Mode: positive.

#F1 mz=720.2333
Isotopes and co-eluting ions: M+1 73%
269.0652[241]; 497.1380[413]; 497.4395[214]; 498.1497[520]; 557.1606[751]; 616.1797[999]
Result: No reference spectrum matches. Tentative formulas, best first: C38H39N3NaO8S+ 0.20. Eluted at 100 s. CE 50.

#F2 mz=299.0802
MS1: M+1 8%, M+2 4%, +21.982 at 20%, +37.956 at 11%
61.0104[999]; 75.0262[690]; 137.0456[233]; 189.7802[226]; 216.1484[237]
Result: Fragment formulas: 137.0456 C5H5N4O+, 75.0262 C3H7S+, 61.0104 C2H5S+. Tentatively 5'-Methylthioinosine, CSCC1OC(n2cnc3c(=O)[nH]cnc32)C(O)C1O (C11H14N4O4S, [M+H]+). Eluted at 102 s. CE 50.
Candidates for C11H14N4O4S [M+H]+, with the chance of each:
  0.52 5'-Methylthioinosine, CSCC1OC(n2cnc3c(=O)[nH]cnc32)C(O)C1O
  0.05 CSCC1OC(N2C=NC3C(=O)N=CN=C32)C(O)C1O
  0.43 something else

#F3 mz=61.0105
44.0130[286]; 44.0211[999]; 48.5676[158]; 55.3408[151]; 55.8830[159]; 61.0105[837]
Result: Best ion formula, uncertain: C2H5S+. This ion alone may not settle the call. The spectrum may be mixed. Eluted at 101 s. CE 50.

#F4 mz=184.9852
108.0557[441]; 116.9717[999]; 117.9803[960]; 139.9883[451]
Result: Likely inorganic or metal-containing ion. This scan alone may not settle the call. Eluted at 103 s. CE 50.

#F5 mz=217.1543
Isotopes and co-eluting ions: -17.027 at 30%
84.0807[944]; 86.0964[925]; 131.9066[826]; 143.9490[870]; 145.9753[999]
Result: The ion is C10H21N2O3+. This scan alone may not settle the call. Some main peaks are unassigned, so the spectrum may be mixed. Eluted at 102 s. CE 50.

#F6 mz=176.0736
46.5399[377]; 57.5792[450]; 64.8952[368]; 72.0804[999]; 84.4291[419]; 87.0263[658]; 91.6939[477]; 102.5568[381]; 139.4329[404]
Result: Likely formula C7H13NO2S ([M+H]+, ion C7H14NO2S+). Some main peaks are unassigned, so the spectrum may be mixed. Eluted at 100 s. CE 50.

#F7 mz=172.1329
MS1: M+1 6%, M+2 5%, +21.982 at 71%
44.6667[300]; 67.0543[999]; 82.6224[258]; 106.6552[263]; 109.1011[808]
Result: Fragments: 109.1011 C8H13+, 67.0543 C5H7+. The ion is C9H18NO2+. Eluted at 102 s. CE 50.

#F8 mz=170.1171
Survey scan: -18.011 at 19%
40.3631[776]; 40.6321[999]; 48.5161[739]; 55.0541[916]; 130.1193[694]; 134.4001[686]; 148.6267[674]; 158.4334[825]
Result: The ion is C9H16NO2+. This scan alone may not settle the call. Some main peaks are unassigned, so the spectrum may be mixed. Eluted at 99 s. CE 50.

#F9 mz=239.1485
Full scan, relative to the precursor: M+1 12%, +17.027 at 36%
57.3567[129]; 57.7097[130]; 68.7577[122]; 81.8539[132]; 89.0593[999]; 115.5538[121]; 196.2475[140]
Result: The ion is C10H23O6+. This scan alone may not settle the call. Eluted at 103 s. CE 50.
Candidates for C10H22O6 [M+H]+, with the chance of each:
  0.40 pentaethylene glycol, OCCOCCOCCOCCOCCO
  0.60 something else

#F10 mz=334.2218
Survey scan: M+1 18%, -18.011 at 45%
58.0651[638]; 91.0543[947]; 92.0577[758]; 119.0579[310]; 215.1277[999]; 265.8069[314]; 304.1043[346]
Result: Best ion formula, uncertain: C16H32NO6+. This ion alone may not settle the call. Eluted at 102 s. CE 50.

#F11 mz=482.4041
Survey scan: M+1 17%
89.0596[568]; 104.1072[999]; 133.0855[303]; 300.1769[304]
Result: Best ion formula, uncertain: C25H56NO7+. This scan alone may not settle the call. Eluted at 101 s. CE 50.

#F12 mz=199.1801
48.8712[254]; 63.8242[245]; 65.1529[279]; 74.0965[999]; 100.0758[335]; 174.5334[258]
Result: Likely formula C11H22N2O ([M+H]+, ion C11H23N2O+). Eluted at 101 s. CE 50.
Candidates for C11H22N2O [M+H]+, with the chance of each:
  0.22 3-cyclohexyl-1,1-diethylurea, CCN(CC)C(=O)NC1CCCCC1
  0.78 something else

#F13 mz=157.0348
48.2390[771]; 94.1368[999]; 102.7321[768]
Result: Best ion formula, uncertain: C4H13O2S2+. This scan alone may not settle the call. Some main peaks are unassigned, so the spectrum may be mixed. Eluted at 100 s. CE 50.

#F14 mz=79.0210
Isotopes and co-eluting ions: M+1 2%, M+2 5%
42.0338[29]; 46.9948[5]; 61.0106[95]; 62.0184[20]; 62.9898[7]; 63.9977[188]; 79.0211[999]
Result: Likely Dimethyl sulfoxide, C[S+](C)[O-] (C2H6OS, [M+H]+). Eluted at 100 s. CE 50.
Candidates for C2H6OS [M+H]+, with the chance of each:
  0.77 Dimethyl sulfoxide, C[S+](C)[O-]
  0.23 something else

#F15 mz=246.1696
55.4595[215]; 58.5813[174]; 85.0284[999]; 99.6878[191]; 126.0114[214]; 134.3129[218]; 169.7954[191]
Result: The ion is C12H24NO4+. Eluted at 102 s. CE 50.

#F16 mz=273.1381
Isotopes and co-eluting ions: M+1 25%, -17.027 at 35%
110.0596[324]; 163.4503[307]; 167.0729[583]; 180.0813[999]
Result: Best ion formula, uncertain: C19H17N2+. Eluted at 101 s. CE 50.
Candidates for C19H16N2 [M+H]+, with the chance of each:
  0.28 N,N'-diphenylbenzenecarboximidamide, c1ccc(N=C(Nc2ccccc2)c2ccccc2)cc1
  0.72 something else

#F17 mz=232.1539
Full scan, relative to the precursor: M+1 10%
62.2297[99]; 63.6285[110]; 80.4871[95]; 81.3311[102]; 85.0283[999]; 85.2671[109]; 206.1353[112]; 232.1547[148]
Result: The ion is C11H22NO4+. This scan alone may not settle the call. Eluted at 103 s. CE 50.

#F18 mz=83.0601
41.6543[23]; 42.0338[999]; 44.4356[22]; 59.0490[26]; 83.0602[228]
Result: The ion is C4H7N2+. Eluted at 103 s. CE 50.

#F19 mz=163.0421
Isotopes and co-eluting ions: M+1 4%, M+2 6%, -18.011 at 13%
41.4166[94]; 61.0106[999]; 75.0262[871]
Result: Likely formula C6H10O3S ([M+H]+, ion C6H11O3S+). Eluted at 103 s. CE 50.

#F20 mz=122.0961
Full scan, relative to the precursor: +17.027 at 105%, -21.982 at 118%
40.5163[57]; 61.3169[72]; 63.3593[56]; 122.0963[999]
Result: The ion is C8H12N+. This scan alone may not settle the call. Eluted at 98 s. CE 50.

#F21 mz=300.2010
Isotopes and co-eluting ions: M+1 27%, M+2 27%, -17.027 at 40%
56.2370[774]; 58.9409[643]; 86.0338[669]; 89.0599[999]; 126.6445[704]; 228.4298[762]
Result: The ion is C12H30NO7+. This scan alone may not settle the call. Some main peaks are unassigned, so the spectrum may be mixed. Eluted at 99 s. CE 50.

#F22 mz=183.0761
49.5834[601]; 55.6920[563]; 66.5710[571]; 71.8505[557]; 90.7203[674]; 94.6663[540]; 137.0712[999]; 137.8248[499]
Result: The ion is C8H11N2O3+. This scan alone may not settle the call. Some main peaks are unassigned, so the spectrum may be mixed. Eluted at 102 s. CE 50.

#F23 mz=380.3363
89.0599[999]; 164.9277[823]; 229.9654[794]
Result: Tentatively 3,6,9,12-Tetraoxatetracosan-1-ol, CCCCCCCCCCCCOCCOCCOCCOCCO or a related isomer (C20H42O5, [M+NH4]+). Some main peaks are unassigned, so the spectrum may be mixed. Eluted at 100 s. CE 50.

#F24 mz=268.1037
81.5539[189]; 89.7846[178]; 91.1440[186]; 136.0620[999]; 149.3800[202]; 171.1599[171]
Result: The ion is C10H14N5O4+. This scan alone may not settle the call. Eluted at 101 s. CE 50.
Candidates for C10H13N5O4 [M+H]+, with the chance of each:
  0.14 2-(hydroxymethyl)-5-(2-imino-1H-purin-9-yl)oxolane-3,4-diol, N=c1nc2c(c[nH]1)ncn2C1OC(CO)C(O)C1O
  0.05 Adenosine, Nc1ncnc2c1ncn2C1OC(CO)C(O)C1O
  0.04 2-(6-aminopurin-9-yl)oxane-3,4,5-triol, Nc1ncnc2c1ncn2C1OCC(O)C(O)C1O
  0.77 something else

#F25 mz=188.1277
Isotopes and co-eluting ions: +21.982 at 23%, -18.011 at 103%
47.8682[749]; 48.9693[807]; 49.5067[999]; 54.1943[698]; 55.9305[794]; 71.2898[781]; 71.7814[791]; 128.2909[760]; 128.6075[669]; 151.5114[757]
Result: The ion is C9H18NO3+. This scan alone may not settle the call. Some main peaks are unassigned, so the spectrum may be mixed. Eluted at 101 s. CE 50.

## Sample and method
Instrument: Thermo Orbitrap Exploris 240
Run type: pooled QC
This injection: material: Red blood cells; chromatography: HILIC; Atlantis Premier BEH Z-HILIC (100 x 2.1mm, 1.7um)
Dataset: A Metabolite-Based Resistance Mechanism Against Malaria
